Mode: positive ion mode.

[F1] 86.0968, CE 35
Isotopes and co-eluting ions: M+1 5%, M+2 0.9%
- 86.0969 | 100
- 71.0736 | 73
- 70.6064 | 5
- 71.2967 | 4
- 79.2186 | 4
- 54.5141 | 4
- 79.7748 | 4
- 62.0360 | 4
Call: Best ion formula, uncertain: C5H12N+. Confidence 0.72. tR 1.0 min.

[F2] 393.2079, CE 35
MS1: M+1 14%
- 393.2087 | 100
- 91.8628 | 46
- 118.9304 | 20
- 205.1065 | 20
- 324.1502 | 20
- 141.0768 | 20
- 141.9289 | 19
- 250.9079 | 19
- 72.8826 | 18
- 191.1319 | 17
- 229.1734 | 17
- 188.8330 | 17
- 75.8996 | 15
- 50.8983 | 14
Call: Best ion formula, uncertain: C16H34NaO9+. This ion alone may not settle the call. Some main peaks are unassigned, so the spectrum may be mixed. tR 1.1 min.

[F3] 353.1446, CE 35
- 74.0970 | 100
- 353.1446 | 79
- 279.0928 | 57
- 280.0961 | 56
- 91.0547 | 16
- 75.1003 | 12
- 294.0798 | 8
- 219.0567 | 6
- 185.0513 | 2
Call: By mass alone: 91.0547 C7H7+, 74.0970 C4H12N+. Commonly read as 91.0547 (benzyl or tropylium), though other structures fit. The spectrum may be mixed. tR 1.1 min.

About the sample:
MS platform: Thermo Q Exactive Orbitrap
Sample metadata: run type: blank
Project: Metabolomic analysis of Axon Regeneration in Xenopus laevis Retina
